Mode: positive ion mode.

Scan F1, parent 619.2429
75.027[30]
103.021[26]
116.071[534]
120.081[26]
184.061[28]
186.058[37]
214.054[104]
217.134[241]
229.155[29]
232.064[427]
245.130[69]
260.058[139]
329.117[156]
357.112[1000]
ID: Ion formula probably C29H39N4O9S+. Estimated probability 0.69. Eluted at 3.4 min.
Peaks:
116.071 = C5H10NO2+
214.054 = C9H12NO3S+
217.134 = C13H17N2O+
232.064 = C9H14NO4S+
260.058 = C10H14NO5S+
357.112 = C15H21N2O6S+

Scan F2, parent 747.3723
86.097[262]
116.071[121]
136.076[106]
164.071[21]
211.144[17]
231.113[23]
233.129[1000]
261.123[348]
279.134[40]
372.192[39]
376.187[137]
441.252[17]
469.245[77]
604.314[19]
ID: Likely formula C39H50N6O9 ([M+H]+, ion C39H51N6O9+). Estimated probability 0.86. Eluted at 3.3 min.
Peaks:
86.097 = C5H12N+
116.071 = C5H10NO2+
136.076 = C8H10NO+
233.129 = C13H17N2O2+
261.123 = C14H17N2O3+
279.134 = C14H19N2O4+
376.187 = C19H26N3O5+

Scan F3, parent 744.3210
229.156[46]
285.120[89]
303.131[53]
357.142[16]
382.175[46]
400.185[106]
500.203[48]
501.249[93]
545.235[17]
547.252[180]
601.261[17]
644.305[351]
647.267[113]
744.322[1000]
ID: Likely formula C37H47N5O10 ([M+Na]+, ion C37H47N5NaO10+). Estimated probability 0.74. Eluted at 3.3 min.
Peaks:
285.120 = C11H17N4O5+
644.305 = C33H43N5NaO7+
647.267 = C32H40N4NaO9+
744.322 = C37H47N5NaO10+ (precursor)

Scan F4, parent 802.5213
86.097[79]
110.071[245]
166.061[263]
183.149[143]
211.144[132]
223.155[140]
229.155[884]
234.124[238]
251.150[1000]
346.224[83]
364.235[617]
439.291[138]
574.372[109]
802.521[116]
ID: [M+H]+ of C40H67N9O8; a weak lead is CC(C)CC(N)C(=O)NC(Cc1cnc[nH]1)C(=O)NC(CC(C)C)C(=O)N1CCCC1C(=O)NC(CC(C)C)C(=O)N1CCCC1C(=O)NC(CC(C)C)C(=O)O or something close to it. Likely class: Polypeptides. Estimated probability 0.58. Eluted at 3.2 min.
Possible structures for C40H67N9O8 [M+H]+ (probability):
0.58 CC(C)CC(N)C(=O)NC(Cc1cnc[nH]1)C(=O)NC(CC(C)C)C(=O)N1CCCC1C(=O)NC(CC(C)C)C(=O)N1CCCC1C(=O)NC(CC(C)C)C(=O)O
0.42 something else
Peaks:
86.097 = C5H12N+
110.071 = C5H8N3+
166.061 = C7H8N3O2+
183.149 = C10H19N2O+
211.144 = C11H19N2O2+
223.155 = C11H19N4O+
229.155 = C11H21N2O3+
234.124 = C12H16N3O2+
346.224 = C18H28N5O2+
574.372 = C29H48N7O5+
802.521 = C40H68N9O8+ (precursor)

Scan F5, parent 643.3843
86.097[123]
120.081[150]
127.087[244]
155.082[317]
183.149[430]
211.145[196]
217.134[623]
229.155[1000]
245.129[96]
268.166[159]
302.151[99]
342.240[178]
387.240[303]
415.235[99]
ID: [M+H]+ of C33H50N6O7; a weak lead is CCC(C)C(NC(=O)C1CCCN1C(=O)C(Cc1ccccc1)NC(=O)C1CCCN1C(=O)CN)C(=O)NC(CC(C)C)C(=O)O or something close to it. Likely class: Polypeptides. Estimated probability 0.51. Eluted at 3.2 min.
Peaks:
86.097 = C5H12N+
120.081 = C8H10N+
127.087 = C6H11N2O+
155.082 = C7H11N2O2+
183.149 = C10H19N2O+
211.145 = C11H19N2O2+
217.134 = C13H17N2O+
229.155 = C11H21N2O3+
245.129 = C14H17N2O2+
268.166 = C13H22N3O3+
302.151 = C16H20N3O3+
342.240 = C17H32N3O4+
415.235 = C22H31N4O4+

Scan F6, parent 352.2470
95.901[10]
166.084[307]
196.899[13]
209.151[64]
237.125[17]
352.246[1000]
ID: Ion formula probably C18H35NNaO4+. Estimated probability 0.71. Eluted at 3.3 min.
Possible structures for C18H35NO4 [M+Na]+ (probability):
0.14 2-amino-7-undecanoyloxyheptanoic acid, CCCCCCCCCCC(=O)OCCCCCC(N)C(=O)O
0.86 something else
Peaks:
166.084 = C7H13NNaO2+
209.151 = C11H22NaO2+
352.246 = C18H35NNaO4+ (precursor)

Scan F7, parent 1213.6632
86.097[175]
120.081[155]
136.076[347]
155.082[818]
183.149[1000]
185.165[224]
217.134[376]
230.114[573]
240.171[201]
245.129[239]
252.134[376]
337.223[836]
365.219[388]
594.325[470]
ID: [M+H]+ of C61H88N12O14; a weak lead is CCC(C)C(NC(=O)C1CCCN1C(=O)CNC(=O)C1CCCN1C(=O)C(Cc1ccccc1)NC(=O)C1CCCN1C(=O)C(Cc1ccc(O)cc1)NC(=O)C(NC(=O)C(N)CC(C)C)C(C)C)C(=O)N1CCCC1C(=O)NC(CC(N)=O)C(=O)O or something close to it. Estimated probability 0.52. Eluted at 3.1 min.
Possible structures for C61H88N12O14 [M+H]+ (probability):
0.29 CCC(C)C(NC(=O)C1CCCN1C(=O)CNC(=O)C1CCCN1C(=O)C(Cc1ccccc1)NC(=O)C1CCCN1C(=O)C(Cc1ccc(O)cc1)NC(=O)C(NC(=O)C(N)CC(C)C)C(C)C)C(=O)N1CCCC1C(=O)NC(CC(N)=O)C(=O)O
0.71 something else
Peaks:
86.097 = C5H12N+
120.081 = C8H10N+
136.076 = C8H10NO+
155.082 = C7H11N2O2+
183.149 = C10H19N2O+
185.165 = C10H21N2O+
217.134 = C13H17N2O+
230.114 = C9H16N3O4+
240.171 = C12H22N3O2+
245.129 = C14H17N2O2+
252.134 = C12H18N3O3+

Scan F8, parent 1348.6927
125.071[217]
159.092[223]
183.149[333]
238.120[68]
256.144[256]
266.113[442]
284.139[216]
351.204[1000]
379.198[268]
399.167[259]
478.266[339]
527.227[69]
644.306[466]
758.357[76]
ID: Ion formula probably C63H94N15O18+. Estimated probability 0.61. Eluted at 3.4 min.
Peaks:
125.071 = C6H9N2O+
159.092 = C10H11N2+
183.149 = C10H19N2O+
256.144 = C15H18N3O+
266.113 = C12H16N3O4+
284.139 = C16H18N3O2+

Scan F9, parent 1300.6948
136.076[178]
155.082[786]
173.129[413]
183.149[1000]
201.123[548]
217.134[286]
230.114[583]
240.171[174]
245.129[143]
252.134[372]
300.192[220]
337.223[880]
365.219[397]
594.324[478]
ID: Ion formula probably C64H94N13O16+. Estimated probability 0.52. Eluted at 3.2 min.
Peaks:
136.076 = C8H10NO+
155.082 = C7H11N2O2+
173.129 = C8H17N2O2+
183.149 = C10H19N2O+
201.123 = C9H17N2O3+
217.134 = C13H17N2O+
230.114 = C9H16N3O4+
240.171 = C12H22N3O2+
245.129 = C14H17N2O2+
252.134 = C12H18N3O3+
300.192 = C14H26N3O4+

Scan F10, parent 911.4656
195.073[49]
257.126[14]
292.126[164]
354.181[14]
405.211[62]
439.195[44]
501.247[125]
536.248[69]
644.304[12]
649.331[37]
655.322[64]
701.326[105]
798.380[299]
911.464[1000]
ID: [M+Na]+ of C46H64N8O10; a weak lead is CCC(C)C(NC(=O)C1CCCN1C(=O)CNC(=O)C1CCCN1C(=O)C(Cc1ccccc1)NC(=O)C1CCCN1C(=O)C(Cc1ccc(O)cc1)NC(=O)C(N)C(C)C)C(=O)O or something close to it. Likely class: Carboxylic acids and derivatives. Estimated probability 0.57. Eluted at 3.1 min.
Possible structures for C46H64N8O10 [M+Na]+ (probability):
0.57 CCC(C)C(NC(=O)C1CCCN1C(=O)CNC(=O)C1CCCN1C(=O)C(Cc1ccccc1)NC(=O)C1CCCN1C(=O)C(Cc1ccc(O)cc1)NC(=O)C(N)C(C)C)C(=O)O
0.43 something else

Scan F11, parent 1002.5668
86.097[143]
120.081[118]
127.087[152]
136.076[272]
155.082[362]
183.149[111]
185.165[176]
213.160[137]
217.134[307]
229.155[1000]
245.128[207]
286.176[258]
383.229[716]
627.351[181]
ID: Likely formula C52H75N9O11 ([M+H]+, ion C52H76N9O11+). Estimated probability 0.82. Eluted at 3.3 min.
Peaks:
86.097 = C5H12N+
120.081 = C8H10N+
127.087 = C6H11N2O+
136.076 = C8H10NO+
155.082 = C7H11N2O2+
183.149 = C10H19N2O+
185.165 = C10H21N2O+
213.160 = C11H21N2O2+
217.134 = C13H17N2O+
229.155 = C11H21N2O3+
245.128 = C14H17N2O2+
286.176 = C13H24N3O4+

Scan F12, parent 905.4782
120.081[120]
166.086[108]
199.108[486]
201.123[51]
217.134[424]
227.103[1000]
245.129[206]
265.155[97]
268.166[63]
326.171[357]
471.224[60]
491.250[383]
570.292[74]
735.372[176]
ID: [M+H]+ of C46H64N8O11; a weak lead is CC(NC(=O)C(N)C(C)C)C(=O)N1CCCC1C(=O)NC(Cc1ccccc1)C(=O)N1CCCC1C(=O)NC(CCC(=O)O)C(=O)NC(C(=O)NC(Cc1ccccc1)C(=O)O)C(C)C or something close to it. Likely class: Carboxylic acids and derivatives. Estimated probability 0.52. Eluted at 3.2 min.
Possible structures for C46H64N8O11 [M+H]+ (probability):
0.24 CC(NC(=O)C(N)C(C)C)C(=O)N1CCCC1C(=O)NC(Cc1ccccc1)C(=O)N1CCCC1C(=O)NC(CCC(=O)O)C(=O)NC(C(=O)NC(Cc1ccccc1)C(=O)O)C(C)C
0.76 something else
Peaks:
120.081 = C8H10N+
166.086 = C9H12NO2+
199.108 = C9H15N2O3+
201.123 = C9H17N2O3+
217.134 = C13H17N2O+
227.103 = C10H15N2O4+
245.129 = C14H17N2O2+
265.155 = C14H21N2O3+
268.166 = C13H22N3O3+
326.171 = C15H24N3O5+

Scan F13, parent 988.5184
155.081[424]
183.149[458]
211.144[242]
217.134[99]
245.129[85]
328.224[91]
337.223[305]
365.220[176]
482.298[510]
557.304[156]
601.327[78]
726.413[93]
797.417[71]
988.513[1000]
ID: Ion formula probably C48H71N9NaO12+. This ion alone may not settle the call. Estimated probability 0.73. Eluted at 3.3 min.
Peaks:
155.081 = C7H11N2O2+
183.149 = C10H19N2O+
211.144 = C11H19N2O2+
217.134 = C13H17N2O+
245.129 = C14H17N2O2+
988.513 = C48H71N9NaO12+ (precursor)

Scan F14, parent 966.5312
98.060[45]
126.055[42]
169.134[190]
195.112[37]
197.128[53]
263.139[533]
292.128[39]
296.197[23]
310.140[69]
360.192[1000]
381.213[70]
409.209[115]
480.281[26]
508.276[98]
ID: Likely formula C48H71N9O12 ([M+H]+, ion C48H72N9O12+). Estimated probability 0.73. Eluted at 3.3 min.
Peaks:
98.060 = C5H8NO+
126.055 = C6H8NO2+
169.134 = C9H17N2O+
197.128 = C10H17N2O2+
263.139 = C14H19N2O3+
310.140 = C14H20N3O5+

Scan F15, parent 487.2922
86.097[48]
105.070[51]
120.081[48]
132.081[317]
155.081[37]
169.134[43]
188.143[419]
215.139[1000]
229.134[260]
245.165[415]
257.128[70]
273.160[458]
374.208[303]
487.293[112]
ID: Likely formula C26H38N4O5 ([M+H]+, ion C26H39N4O5+). Estimated probability 0.78. Eluted at 3.3 min.
Peaks:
86.097 = C5H12N+
105.070 = C8H9+
120.081 = C8H10N+
132.081 = C9H10N+
169.134 = C9H17N2O+
188.143 = C13H18N+
215.139 = C10H19N2O3+
229.134 = C14H17N2O+
245.165 = C15H21N2O+
257.128 = C15H17N2O2+
273.160 = C16H21N2O2+
374.208 = C20H28N3O4+
487.293 = C26H39N4O5+ (precursor)

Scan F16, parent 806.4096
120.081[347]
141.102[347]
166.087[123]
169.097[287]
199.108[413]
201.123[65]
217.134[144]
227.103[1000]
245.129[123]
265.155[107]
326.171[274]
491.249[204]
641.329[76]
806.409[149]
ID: [M+H]+ of C41H55N7O10; a weak lead is CC(N)C(=O)N1CCCC1C(=O)NC(Cc1ccccc1)C(=O)N1CCCC1C(=O)NC(CCC(=O)O)C(=O)NC(C(=O)NC(Cc1ccccc1)C(=O)O)C(C)C or something close to it. Likely class: Carboxylic acids and derivatives. Estimated probability 0.65. Eluted at 3.1 min.
Possible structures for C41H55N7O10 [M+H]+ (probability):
0.65 CC(N)C(=O)N1CCCC1C(=O)NC(Cc1ccccc1)C(=O)N1CCCC1C(=O)NC(CCC(=O)O)C(=O)NC(C(=O)NC(Cc1ccccc1)C(=O)O)C(C)C
0.35 something else
Peaks:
120.081 = C8H10N+
141.102 = C7H13N2O+
166.087 = C9H12NO2+
169.097 = C8H13N2O2+
199.108 = C9H15N2O3+
201.123 = C9H17N2O3+
217.134 = C13H17N2O+
227.103 = C10H15N2O4+
245.129 = C14H17N2O2+
265.155 = C14H21N2O3+
326.171 = C15H24N3O5+
641.329 = C32H45N6O8+
806.409 = C41H56N7O10+ (precursor)

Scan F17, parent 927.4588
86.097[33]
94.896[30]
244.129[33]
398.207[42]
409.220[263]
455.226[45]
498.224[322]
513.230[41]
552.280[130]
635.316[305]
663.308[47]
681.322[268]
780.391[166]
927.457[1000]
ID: [M+Na]+ of C46H64N8O11; a weak lead is CC(NC(=O)C(N)C(C)C)C(=O)N1CCCC1C(=O)NC(Cc1ccccc1)C(=O)N1CCCC1C(=O)NC(CCC(=O)O)C(=O)NC(C(=O)NC(Cc1ccccc1)C(=O)O)C(C)C or something close to it. Likely class: Carboxylic acids and derivatives. This ion alone may not settle the call. Estimated probability 0.51. Eluted at 3.2 min.
Peaks:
86.097 = C5H12N+
927.457 = C46H64N8NaO11+ (precursor)

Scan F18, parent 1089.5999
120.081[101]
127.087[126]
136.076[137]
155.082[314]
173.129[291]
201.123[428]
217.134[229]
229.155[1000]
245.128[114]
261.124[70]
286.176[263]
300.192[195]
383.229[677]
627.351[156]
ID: [M+H]+ of C55H80N10O13; a weak lead is CCC(C)C(NC(=O)C1CCCN1C(=O)CNC(=O)C1CCCN1C(=O)C(Cc1ccccc1)NC(=O)C1CCCN1C(=O)C(Cc1ccc(O)cc1)NC(=O)C(NC(=O)C(CC(C)C)NC(=O)C(N)CO)C(C)C)C(=O)O or something close to it. Estimated probability 0.51. Eluted at 3.4 min.
Peaks:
120.081 = C8H10N+
127.087 = C6H11N2O+
136.076 = C8H10NO+
155.082 = C7H11N2O2+
173.129 = C8H17N2O2+
201.123 = C9H17N2O3+
217.134 = C13H17N2O+
229.155 = C11H21N2O3+
245.128 = C14H17N2O2+
261.124 = C14H17N2O3+
286.176 = C13H24N3O4+
300.192 = C14H26N3O4+

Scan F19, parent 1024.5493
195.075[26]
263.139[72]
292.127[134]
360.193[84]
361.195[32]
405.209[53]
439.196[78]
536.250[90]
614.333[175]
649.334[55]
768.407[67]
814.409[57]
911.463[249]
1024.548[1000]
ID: Likely formula C52H75N9O11 ([M+Na]+, ion C52H75N9NaO11+). Estimated probability 0.71. Eluted at 3.3 min.
Peaks:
263.139 = C14H19N2O3+
1024.548 = C52H75N9NaO11+ (precursor)

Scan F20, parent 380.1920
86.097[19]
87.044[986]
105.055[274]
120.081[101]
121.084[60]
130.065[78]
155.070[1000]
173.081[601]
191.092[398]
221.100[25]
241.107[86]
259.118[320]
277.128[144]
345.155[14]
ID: [M+NH4]+ of C16H26O9, probably CC(O)CC(=O)OC(C)CC(=O)OC(C)CC(=O)OC(C)CC(=O)O. Likely class: Carboxylic acids and derivatives. Estimated probability 0.71. Eluted at 3.2 min.
Possible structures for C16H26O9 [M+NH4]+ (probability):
0.71 CC(O)CC(=O)OC(C)CC(=O)OC(C)CC(=O)OC(C)CC(=O)O
0.29 something else
Peaks:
87.044 = C4H7O2+
105.055 = C4H9O3+
155.070 = C8H11O3+
173.081 = C8H13O4+
191.092 = C8H15O5+
259.118 = C12H19O6+
277.128 = C12H21O7+

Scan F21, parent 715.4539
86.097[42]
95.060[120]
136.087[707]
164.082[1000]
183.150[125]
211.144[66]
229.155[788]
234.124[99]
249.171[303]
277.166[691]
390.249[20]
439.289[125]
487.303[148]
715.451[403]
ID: Small ions: 136.087 C7H10N3+, 95.060 C5H7N2+. Eluted at 3.2 min.

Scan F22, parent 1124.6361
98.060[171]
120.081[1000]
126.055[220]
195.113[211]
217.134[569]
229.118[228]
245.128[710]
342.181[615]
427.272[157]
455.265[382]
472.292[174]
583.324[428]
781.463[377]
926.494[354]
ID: Small ions: 126.055 C6H8NO2+, 120.081 C8H10N+, 98.060 C5H8NO+. Commonly read as 120.081 (phenylalanine immonium), though other structures fit. Eluted at 3.1 min.

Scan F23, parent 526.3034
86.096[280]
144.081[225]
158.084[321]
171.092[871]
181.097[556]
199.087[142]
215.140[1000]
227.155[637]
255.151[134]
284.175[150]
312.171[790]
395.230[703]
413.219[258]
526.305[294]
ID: Ion formula probably C28H40N5O5+. Estimated probability 0.66. Eluted at 3.2 min.
Possible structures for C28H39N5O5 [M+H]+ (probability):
0.11 CC(C)CC1NC(C(=O)NCC(=O)N2CCCC2C(=O)NC(C(=O)O)C(C)C)Cc2c[nH]c3cccc1c23 (in silico)
0.89 something else
Peaks:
86.096 = C5H12N+
144.081 = C10H10N+
158.084 = C10H10N2+•
171.092 = C11H11N2+
181.097 = C9H13N2O2+
199.087 = C12H11N2O+
215.140 = C10H19N2O3+
227.155 = C15H19N2+
255.151 = C16H19N2O+
284.175 = C17H22N3O+
312.171 = C18H22N3O2+
395.230 = C19H31N4O5+
413.219 = C22H29N4O4+
526.305 = C28H40N5O5+ (precursor)

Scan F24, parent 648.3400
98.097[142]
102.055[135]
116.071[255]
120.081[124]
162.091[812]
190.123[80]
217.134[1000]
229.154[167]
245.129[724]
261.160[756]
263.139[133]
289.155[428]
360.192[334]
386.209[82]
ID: Likely formula C35H45N5O7 ([M+H]+, ion C35H46N5O7+). Estimated probability 0.81. Eluted at 3.1 min.
Peaks:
98.097 = C6H12N+
102.055 = C4H8NO2+
116.071 = C5H10NO2+
120.081 = C8H10N+
162.091 = C10H12NO+
190.123 = C12H16NO+
217.134 = C13H17N2O+
229.154 = C11H21N2O3+
245.129 = C14H17N2O2+
261.160 = C15H21N2O2+
263.139 = C14H19N2O3+
289.155 = C16H21N2O3+
360.192 = C19H26N3O4+

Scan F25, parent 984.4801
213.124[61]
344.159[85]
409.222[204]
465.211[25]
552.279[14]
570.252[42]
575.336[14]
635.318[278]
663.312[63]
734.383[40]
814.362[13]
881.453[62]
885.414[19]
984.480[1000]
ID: Ion formula probably C48H67N9NaO12+. Likely class: Carboxylic acids and derivatives. Estimated probability 0.74. Eluted at 3.2 min.
Peaks:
213.124 = C10H17N2O3+
814.362 = C41H53N5NaO11+
984.480 = C48H67N9NaO12+ (precursor)

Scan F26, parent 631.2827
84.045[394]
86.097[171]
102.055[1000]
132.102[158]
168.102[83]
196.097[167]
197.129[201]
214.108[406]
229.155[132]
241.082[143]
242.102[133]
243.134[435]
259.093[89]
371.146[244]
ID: Likely formula C27H42N4O13 ([M+H]+, ion C27H43N4O13+). Likely class: Carboxylic acids and derivatives. Estimated probability 0.85. Eluted at 3.2 min.
Possible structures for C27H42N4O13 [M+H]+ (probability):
0.10 CC(C)CC(NC(=O)C(CCC(=O)O)NC(=O)C(CCC(=O)O)NC(=O)C(CC(C)C)NC(=O)C(=O)CCC(=O)O)C(=O)O (in silico)
0.03 CCC(C)C(NC(=O)C(CCC(=O)O)NC(=O)C(CCC(=O)O)NC(=O)C(CC(C)C)NC(=O)C(=O)CCC(=O)O)C(=O)O (in silico)
0.87 something else
Peaks:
84.045 = C4H6NO+
86.097 = C5H12N+
102.055 = C4H8NO2+
132.102 = C6H14NO2+
168.102 = C9H14NO2+
196.097 = C10H14NO3+
197.129 = C10H17N2O2+
214.108 = C10H16NO4+
229.155 = C11H21N2O3+
241.082 = C10H13N2O5+
242.102 = C11H16NO5+
243.134 = C11H19N2O4+
259.093 = C10H15N2O6+
371.146 = C16H23N2O8+

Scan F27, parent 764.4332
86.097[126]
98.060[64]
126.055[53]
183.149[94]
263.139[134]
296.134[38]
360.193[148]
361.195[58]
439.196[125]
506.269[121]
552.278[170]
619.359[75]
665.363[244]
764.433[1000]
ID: [M+Na]+ of C38H59N7O8; a weak lead is CCC(C)C(NC(=O)C(NC(=O)C1CCCN1C(=O)C(Cc1ccccc1)NC(=O)C1CCCN1C(=O)CN)C(C)CC)C(=O)NC(C(=O)O)C(C)C or something close to it. Likely class: Polypeptides. Estimated probability 0.52. Eluted at 3.3 min.
Possible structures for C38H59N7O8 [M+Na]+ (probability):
0.18 CCC(C)C(NC(=O)C(NC(=O)C1CCCN1C(=O)C(Cc1ccccc1)NC(=O)C1CCCN1C(=O)CN)C(C)CC)C(=O)NC(C(=O)O)C(C)C
0.06 CCC(C)C(NC(=O)C1CCCN1C(=O)C(Cc1ccccc1)NC(=O)C1CCCN1C(=O)CN)C(=O)NC(CC(C)C)C(=O)NC(C(=O)O)C(C)C
0.76 something else
Peaks:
86.097 = C5H12N+
98.060 = C5H8NO+
126.055 = C6H8NO2+
183.149 = C10H19N2O+
263.139 = C14H19N2O3+
506.269 = C21H37N7NaO6+
764.433 = C38H59N7NaO8+ (precursor)

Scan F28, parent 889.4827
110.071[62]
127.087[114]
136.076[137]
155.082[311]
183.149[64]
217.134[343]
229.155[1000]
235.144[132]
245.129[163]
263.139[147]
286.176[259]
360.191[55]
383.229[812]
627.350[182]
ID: [M+H]+ of C46H64N8O10; a weak lead is CCC(C)C(NC(=O)C1CCCN1C(=O)CNC(=O)C1CCCN1C(=O)C(Cc1ccccc1)NC(=O)C1CCCN1C(=O)C(Cc1ccc(O)cc1)NC(=O)C(N)C(C)C)C(=O)O or something close to it. Likely class: Carboxylic acids and derivatives. Estimated probability 0.51. Eluted at 3.2 min.
Possible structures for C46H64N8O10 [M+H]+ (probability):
0.37 CCC(C)C(NC(=O)C1CCCN1C(=O)CNC(=O)C1CCCN1C(=O)C(Cc1ccccc1)NC(=O)C1CCCN1C(=O)C(Cc1ccc(O)cc1)NC(=O)C(N)C(C)C)C(=O)O
0.03 CCC(C)C(NC(=O)C1CCCN1C(=O)CNC(=O)C1CCCN1C(=O)C(Cc1ccccc1)NC(=O)C1CCCN1C(=O)C(NC(=O)C(N)Cc1ccc(O)cc1)C(C)C)C(=O)O (in silico)
0.60 something else
Peaks:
110.071 = C5H8N3+
127.087 = C6H11N2O+
136.076 = C8H10NO+
155.082 = C7H11N2O2+
183.149 = C10H19N2O+
217.134 = C13H17N2O+
229.155 = C11H21N2O3+
235.144 = C13H19N2O2+
245.129 = C14H17N2O2+
263.139 = C14H19N2O3+
286.176 = C13H24N3O4+

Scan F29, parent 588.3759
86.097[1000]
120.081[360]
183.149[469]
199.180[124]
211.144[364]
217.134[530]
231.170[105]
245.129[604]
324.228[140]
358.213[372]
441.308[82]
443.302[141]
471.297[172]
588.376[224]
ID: [M+H]+ of C31H49N5O6; a weak lead is CCC(C)C(NC(=O)C1CCCN1C(=O)C(N)Cc1ccccc1)C(=O)NC(CC(C)C)C(=O)NC(C(=O)O)C(C)C or something close to it. Likely class: Polypeptides. Estimated probability 0.53. Eluted at 3.2 min.
Possible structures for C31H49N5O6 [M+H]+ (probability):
0.30 CCC(C)C(NC(=O)C(NC(=O)C1CCCN1C(=O)C(N)Cc1ccccc1)C(C)CC)C(=O)NC(C(=O)O)C(C)C
0.08 CCC(C)C(NC(=O)C1CCCN1C(=O)C(N)Cc1ccccc1)C(=O)NC(CC(C)C)C(=O)NC(C(=O)O)C(C)C
0.62 something else
Peaks:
86.097 = C5H12N+
120.081 = C8H10N+
183.149 = C10H19N2O+
199.180 = C11H23N2O+
211.144 = C11H19N2O2+
217.134 = C13H17N2O+
231.170 = C11H23N2O3+
245.129 = C14H17N2O2+
324.228 = C17H30N3O3+
358.213 = C20H28N3O3+
441.308 = C22H41N4O5+
443.302 = C25H39N4O3+
471.297 = C26H39N4O4+
588.376 = C31H50N5O6+ (precursor)

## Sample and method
Source: Bacillus cereus
Acquired on: Q Exactive
Preparation in this study: Solid LB culture, 48 h; LC-MS/MS on a Q Exactive.
This injection: medium: LB agar; strain: AH187; time: 48 h
Data set: Baccereus
